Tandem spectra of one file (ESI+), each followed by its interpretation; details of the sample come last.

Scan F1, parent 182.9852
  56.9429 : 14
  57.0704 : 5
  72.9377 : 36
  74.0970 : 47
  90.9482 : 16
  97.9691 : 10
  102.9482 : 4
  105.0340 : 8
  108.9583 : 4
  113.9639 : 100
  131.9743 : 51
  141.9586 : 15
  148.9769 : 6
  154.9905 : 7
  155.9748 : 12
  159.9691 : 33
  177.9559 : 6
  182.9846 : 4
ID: Reads as inorganic or metal-containing ion. (p = 0.80). Elutes at 9.3 min.

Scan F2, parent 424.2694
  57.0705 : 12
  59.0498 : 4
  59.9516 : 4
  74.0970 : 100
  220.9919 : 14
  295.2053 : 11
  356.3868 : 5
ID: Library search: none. Tentative formulas, best first: C23H38NO6+ (58% of fragment height). If C23H38NO6+: fragment formulas: 74.0970 C4H12N+, 57.0705 C4H9+. Elutes at 9.2 min.

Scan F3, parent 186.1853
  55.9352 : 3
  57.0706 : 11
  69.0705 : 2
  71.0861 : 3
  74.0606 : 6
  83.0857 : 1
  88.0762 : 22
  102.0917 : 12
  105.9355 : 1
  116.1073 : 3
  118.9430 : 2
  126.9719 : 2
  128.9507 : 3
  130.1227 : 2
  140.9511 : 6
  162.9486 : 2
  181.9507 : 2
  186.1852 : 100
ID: [M+H]+ of C11H23NO; probably undecanamide, CCCCCCCCCCC(N)=O or a near isomer. Class: Fatty Acyls. (p = 0.71). Elutes at 9.2 min.
Peak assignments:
  57.0706: C4H9+
  69.0705: C5H9+
  71.0861: C5H11+
  74.0606: C3H8NO+
  83.0857: C6H11+
  88.0762: C4H10NO+
  102.0917: C5H12NO+
  116.1073: C6H14NO+
  130.1227: C7H16NO+
  186.1852: C11H24NO+ (precursor)
Chance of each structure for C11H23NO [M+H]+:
  0.71 undecanamide, CCCCCCCCCCC(N)=O
  0.29 not listed

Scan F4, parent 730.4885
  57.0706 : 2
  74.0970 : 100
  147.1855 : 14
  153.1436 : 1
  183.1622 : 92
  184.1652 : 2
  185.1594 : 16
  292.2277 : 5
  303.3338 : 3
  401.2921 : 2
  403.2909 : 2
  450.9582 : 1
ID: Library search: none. Tentative formulas, best first: C42H68NO9+ (60% of fragment height). The first would be C42H67NO9 as [M+H]+. If C42H68NO9+: peaks explained: 292.2277 C18H30NO2+, 74.0970 C4H12N+. Elutes at 9.4 min.

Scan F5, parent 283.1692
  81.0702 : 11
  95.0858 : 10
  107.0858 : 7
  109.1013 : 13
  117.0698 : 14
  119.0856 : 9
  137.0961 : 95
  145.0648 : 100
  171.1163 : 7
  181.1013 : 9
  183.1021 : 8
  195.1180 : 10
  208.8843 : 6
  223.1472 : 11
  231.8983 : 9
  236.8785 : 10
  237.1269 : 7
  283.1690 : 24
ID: Ion C19H23O2+, likely [M+H]+ of C19H22O2; structure open. (p = 0.86). Elutes at 9.2 min.
Peak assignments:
  81.0702: C6H9+
  95.0858: C7H11+
  107.0858: C8H11+
  109.1013: C8H13+
  117.0698: C9H9+
  119.0856: C9H11+
  137.0961: C9H13O+
  145.0648: C10H9O+
  181.1013: C14H13+
  195.1180: C15H15+
  283.1690: C19H23O2+ (precursor)

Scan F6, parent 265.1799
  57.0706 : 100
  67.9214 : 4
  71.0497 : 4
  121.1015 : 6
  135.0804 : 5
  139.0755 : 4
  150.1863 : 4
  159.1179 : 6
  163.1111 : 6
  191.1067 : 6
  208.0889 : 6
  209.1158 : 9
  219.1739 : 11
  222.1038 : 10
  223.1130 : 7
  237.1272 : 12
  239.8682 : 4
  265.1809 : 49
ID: Ion C16H25O3+, likely [M+H]+ of C16H24O3; structure open. (p = 0.89). Elutes at 9.3 min.
Peak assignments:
  57.0706: C4H9+
  121.1015: C9H13+
  135.0804: C9H11O+
  139.0755: C8H11O2+
  159.1179: C12H15+
  191.1067: C12H15O2+
  265.1809: C16H25O3+ (precursor)
Chance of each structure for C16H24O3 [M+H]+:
  0.13 2-(3,5-ditert-butyl-4-hydroxyphenyl)acetic acid, CC(C)(C)c1cc(CC(=O)O)cc(C(C)(C)C)c1O
  0.03 1-(3,5-ditert-butyl-4-hydroxyphenyl)-2-hydroxyethanone, CC(C)(C)c1cc(C(=O)CO)cc(C(C)(C)C)c1O (in silico)
  0.84 not listed

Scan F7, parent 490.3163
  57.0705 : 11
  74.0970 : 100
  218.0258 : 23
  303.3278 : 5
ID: Best ion formula, uncertain: C28H44NO6+. Class: Prenol lipids. (p = 0.57). Elutes at 9.1 min.
Peak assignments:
  57.0705: C4H9+
  74.0970: C4H12N+

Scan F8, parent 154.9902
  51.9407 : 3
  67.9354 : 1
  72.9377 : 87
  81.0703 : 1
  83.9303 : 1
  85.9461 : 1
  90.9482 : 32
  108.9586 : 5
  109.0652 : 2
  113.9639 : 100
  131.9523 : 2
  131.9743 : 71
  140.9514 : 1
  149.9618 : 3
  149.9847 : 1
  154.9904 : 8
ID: Reads as inorganic or metal-containing ion. (p = 0.80). Elutes at 9.2 min.

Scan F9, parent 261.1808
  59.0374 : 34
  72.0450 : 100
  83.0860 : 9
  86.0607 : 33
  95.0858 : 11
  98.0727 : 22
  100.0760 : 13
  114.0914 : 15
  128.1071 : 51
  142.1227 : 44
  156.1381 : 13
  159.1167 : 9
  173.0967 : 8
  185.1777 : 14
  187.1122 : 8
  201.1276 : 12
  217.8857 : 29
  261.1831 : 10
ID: Ion C12H25N2O4+, likely [M+H]+ of C12H24N2O4; structure open. (p = 0.87). Elutes at 9.2 min.
Peak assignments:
  72.0450: C3H6NO+
  83.0860: C6H11+
  86.0607: C4H8NO+
  95.0858: C7H11+
  100.0760: C5H10NO+
  114.0914: C6H12NO+
  128.1071: C7H14NO+
  142.1227: C8H16NO+
  156.1381: C9H18NO+
  261.1831: C12H25N2O4+ (precursor)

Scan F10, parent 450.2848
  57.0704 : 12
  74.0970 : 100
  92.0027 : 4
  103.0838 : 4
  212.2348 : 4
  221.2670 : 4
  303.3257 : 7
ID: Best ion formula, uncertain: C25H40NO6+. A better scan would help confirm this. (p = 0.70). Elutes at 9.2 min.
Peak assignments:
  57.0704: C4H9+
  74.0970: C4H12N+

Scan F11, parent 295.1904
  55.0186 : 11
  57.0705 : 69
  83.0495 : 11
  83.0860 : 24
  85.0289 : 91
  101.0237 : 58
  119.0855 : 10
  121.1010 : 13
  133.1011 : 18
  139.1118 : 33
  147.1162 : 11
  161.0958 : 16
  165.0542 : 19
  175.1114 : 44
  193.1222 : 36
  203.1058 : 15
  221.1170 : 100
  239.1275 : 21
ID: Ion C17H27O4+, likely [M+H]+ of C17H26O4; structure open. (p = 0.87). Elutes at 9.2 min.
Peak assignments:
  55.0186: C3H3O+
  57.0705: C4H9+
  83.0495: C5H7O+
  83.0860: C6H11+
  85.0289: C4H5O2+
  101.0237: C4H5O3+
  119.0855: C9H11+
  121.1010: C9H13+
  133.1011: C10H13+
  139.1118: C9H15O+
  161.0958: C11H13O+
  165.0542: C9H9O3+
  175.1114: C12H15O+
  193.1222: C12H17O2+
  221.1170: C13H17O3+
  239.1275: C13H19O4+

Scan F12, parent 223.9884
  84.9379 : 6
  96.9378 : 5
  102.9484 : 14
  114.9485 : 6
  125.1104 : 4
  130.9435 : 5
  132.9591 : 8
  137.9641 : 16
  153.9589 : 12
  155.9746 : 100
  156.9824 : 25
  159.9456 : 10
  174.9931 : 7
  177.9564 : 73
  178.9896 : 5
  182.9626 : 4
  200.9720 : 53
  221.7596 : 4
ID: Reads as inorganic or metal-containing ion. (p = 0.80). Elutes at 9.5 min.

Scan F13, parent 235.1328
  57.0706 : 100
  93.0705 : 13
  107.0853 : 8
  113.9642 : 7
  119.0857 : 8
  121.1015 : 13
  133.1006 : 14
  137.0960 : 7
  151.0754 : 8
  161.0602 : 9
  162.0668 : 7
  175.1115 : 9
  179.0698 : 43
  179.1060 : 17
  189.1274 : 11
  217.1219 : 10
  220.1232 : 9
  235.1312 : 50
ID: Ion C14H19O3+, likely [M+H]+ of C14H18O3; structure open. (p = 0.84). Elutes at 9.1 min.
Peak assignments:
  57.0706: C4H9+
  93.0705: C7H9+
  107.0853: C8H11+
  119.0857: C9H11+
  121.1015: C9H13+
  137.0960: C9H13O+
  151.0754: C9H11O2+
  161.0602: C10H9O2+
  175.1115: C12H15O+
  179.0698: C10H11O3+
  189.1274: C13H17O+
  235.1312: C14H19O3+ (precursor)

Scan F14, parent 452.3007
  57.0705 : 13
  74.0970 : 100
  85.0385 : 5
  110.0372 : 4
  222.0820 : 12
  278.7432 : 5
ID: Best ion formula, uncertain: C25H42NO6+. Another ion of the same compound would help confirm this. (p = 0.60). Elutes at 9.3 min.
Peak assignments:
  57.0705: C4H9+
  74.0970: C4H12N+

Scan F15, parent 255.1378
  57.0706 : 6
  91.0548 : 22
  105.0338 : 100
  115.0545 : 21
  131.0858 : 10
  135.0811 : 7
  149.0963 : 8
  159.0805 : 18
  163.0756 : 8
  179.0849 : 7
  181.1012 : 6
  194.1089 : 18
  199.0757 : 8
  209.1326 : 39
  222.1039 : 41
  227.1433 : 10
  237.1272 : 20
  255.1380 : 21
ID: Ion C17H19O2+, likely [M+H]+ of C17H18O2; structure open. (p = 0.87). Elutes at 9.5 min.
Peak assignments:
  57.0706: C4H9+
  91.0548: C7H7+
  105.0338: C7H5O+
  115.0545: C9H7+
  131.0858: C10H11+
  135.0811: C9H11O+
  149.0963: C10H13O+
  159.0805: C11H11O+
  163.0756: C10H11O2+
  181.1012: C14H13+
  194.1089: C15H14+•
  199.0757: C13H11O2+
  209.1326: C16H17+
  222.1039: C16H14O+•
  227.1433: C16H19O+
  237.1272: C17H17O+
  255.1380: C17H19O2+ (precursor)

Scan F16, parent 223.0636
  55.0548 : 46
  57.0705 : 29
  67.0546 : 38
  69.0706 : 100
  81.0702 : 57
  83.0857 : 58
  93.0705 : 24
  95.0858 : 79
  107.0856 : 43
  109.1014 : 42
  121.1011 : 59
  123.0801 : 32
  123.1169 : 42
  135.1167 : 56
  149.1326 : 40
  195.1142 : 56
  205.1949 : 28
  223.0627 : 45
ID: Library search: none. No formula scored well. Fragments with one fitting formula: 107.0856 C8H11+, 95.0858 C7H11+, 93.0705 C7H9+, 83.0857 C6H11+, 81.0702 C6H9+, 69.0706 C5H9+, 67.0546 C5H7+, 57.0705 C4H9+, 55.0548 C4H7+. Elutes at 9.5 min.

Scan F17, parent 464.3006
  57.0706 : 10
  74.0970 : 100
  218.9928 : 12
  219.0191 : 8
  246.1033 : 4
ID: Best ion formula, uncertain: C26H42NO6+. (p = 0.57). Elutes at 9.2 min.
Peak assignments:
  57.0706: C4H9+
  74.0970: C4H12N+

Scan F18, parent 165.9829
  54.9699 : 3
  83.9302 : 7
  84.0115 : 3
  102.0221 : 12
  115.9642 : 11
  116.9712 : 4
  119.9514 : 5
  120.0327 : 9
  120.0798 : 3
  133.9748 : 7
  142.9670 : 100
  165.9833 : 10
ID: Reads as inorganic or metal-containing ion. (p = 0.80). Elutes at 9.5 min.

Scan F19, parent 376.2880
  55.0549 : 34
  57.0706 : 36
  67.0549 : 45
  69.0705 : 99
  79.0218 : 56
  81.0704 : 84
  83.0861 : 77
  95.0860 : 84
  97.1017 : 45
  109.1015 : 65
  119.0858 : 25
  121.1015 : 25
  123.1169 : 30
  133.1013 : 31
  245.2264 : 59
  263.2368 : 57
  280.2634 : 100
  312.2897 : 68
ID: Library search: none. No formula scored well. Fragments with one fitting formula: 133.1013 C10H13+, 123.1169 C9H15+, 121.1015 C9H13+, 119.0858 C9H11+, 109.1015 C8H13+, 97.1017 C7H13+, 95.0860 C7H11+, 83.0861 C6H11+, 81.0704 C6H9+, 69.0705 C5H9+, 67.0549 C5H7+. Elutes at 9.4 min.

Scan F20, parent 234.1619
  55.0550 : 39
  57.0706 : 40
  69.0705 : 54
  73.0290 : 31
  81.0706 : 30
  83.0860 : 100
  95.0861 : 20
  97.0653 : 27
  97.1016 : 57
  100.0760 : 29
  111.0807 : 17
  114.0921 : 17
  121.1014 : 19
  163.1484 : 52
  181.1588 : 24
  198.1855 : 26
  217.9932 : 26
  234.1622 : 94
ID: Best ion formula, uncertain: C12H25ClNO+. (p = 0.54). Elutes at 9.4 min.
Peak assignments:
  55.0550: C4H7+
  57.0706: C4H9+
  69.0705: C5H9+
  81.0706: C6H9+
  83.0860: C6H11+
  95.0861: C7H11+
  97.0653: C6H9O+
  97.1016: C7H13+
  100.0760: C5H10NO+
  111.0807: C7H11O+
  114.0921: C6H12NO+
  121.1014: C9H13+
  198.1855: C12H24NO+
  234.1622: C12H25ClNO+ (precursor)
Chance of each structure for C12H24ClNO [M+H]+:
  0.37 12-chlorododecanamide, NC(=O)CCCCCCCCCCCCl
  0.63 not listed

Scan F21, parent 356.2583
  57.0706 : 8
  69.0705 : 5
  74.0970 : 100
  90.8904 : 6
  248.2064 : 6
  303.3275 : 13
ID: Best ion formula, uncertain: C23H34NO2+. (p = 0.71). Elutes at 9.2 min.
Peak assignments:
  57.0706: C4H9+
  69.0705: C5H9+
  74.0970: C4H12N+

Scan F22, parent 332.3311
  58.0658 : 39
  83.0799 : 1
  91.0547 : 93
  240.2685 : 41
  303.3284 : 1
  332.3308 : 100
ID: [M]+ of C23H42N; probably Benzyl-dimethyl-tetradecylammonium, CCCCCCCCCCCCCC[N+](C)(C)Cc1ccccc1 or a near isomer. Class: Benzene and substituted derivatives. (p = 0.81). Elutes at 9.6 min.
Peak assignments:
  58.0658: C3H8N+
  91.0547: C7H7+
  240.2685: C16H34N+
  332.3308: C23H42N+ (precursor)
Chance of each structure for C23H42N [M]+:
  0.81 Benzyl-dimethyl-tetradecylammonium, CCCCCCCCCCCCCC[N+](C)(C)Cc1ccccc1
  0.19 not listed

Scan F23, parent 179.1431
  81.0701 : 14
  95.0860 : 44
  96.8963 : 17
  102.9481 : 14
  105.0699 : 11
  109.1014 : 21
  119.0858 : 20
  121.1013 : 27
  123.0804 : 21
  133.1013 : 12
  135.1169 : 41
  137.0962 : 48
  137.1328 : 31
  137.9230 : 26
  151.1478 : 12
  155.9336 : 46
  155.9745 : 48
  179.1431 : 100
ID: Ion C12H19O+, likely [M+H]+ of C12H18O; structure open. (p = 0.73). Elutes at 9.3 min.
Peak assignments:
  81.0701: C6H9+
  95.0860: C7H11+
  105.0699: C8H9+
  109.1014: C8H13+
  119.0858: C9H11+
  121.1013: C9H13+
  123.0804: C8H11O+
  133.1013: C10H13+
  135.1169: C10H15+
  137.0962: C9H13O+
  137.1328: C10H17+
  151.1478: C11H19+
  179.1431: C12H19O+ (precursor)

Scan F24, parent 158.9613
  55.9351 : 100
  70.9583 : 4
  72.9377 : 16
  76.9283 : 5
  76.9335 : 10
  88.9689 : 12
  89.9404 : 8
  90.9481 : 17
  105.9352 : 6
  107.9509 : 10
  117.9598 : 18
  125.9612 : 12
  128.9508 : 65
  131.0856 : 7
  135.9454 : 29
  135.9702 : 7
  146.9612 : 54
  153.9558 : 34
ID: Reads as inorganic or metal-containing ion. (p = 0.80). Elutes at 9.1 min.

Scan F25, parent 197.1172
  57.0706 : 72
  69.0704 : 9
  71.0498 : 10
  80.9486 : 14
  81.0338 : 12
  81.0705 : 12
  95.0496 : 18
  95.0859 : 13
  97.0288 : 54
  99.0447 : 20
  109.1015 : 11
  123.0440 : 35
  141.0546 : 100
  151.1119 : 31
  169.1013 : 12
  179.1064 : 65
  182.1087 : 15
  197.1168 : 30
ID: Ion C11H17O3+, likely [M+H]+ of C11H16O3; structure open. (p = 0.80). Elutes at 9.5 min.
Peak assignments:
  57.0706: C4H9+
  69.0704: C5H9+
  71.0498: C4H7O+
  81.0338: C5H5O+
  81.0705: C6H9+
  95.0496: C6H7O+
  95.0859: C7H11+
  97.0288: C5H5O2+
  99.0447: C5H7O2+
  109.1015: C8H13+
  123.0440: C7H7O2+
  141.0546: C7H9O3+
  151.1119: C10H15O+
  179.1064: C11H15O2+
  197.1168: C11H17O3+ (precursor)

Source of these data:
Source given for the study: environmental samples
MS platform: Q Exactive
Preparation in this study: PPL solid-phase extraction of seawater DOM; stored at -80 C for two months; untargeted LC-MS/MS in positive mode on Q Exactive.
Setting: CTD cast seawater
Material: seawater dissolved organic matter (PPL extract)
Method: LC-MS/MS positive mode, Q Exactive
Project: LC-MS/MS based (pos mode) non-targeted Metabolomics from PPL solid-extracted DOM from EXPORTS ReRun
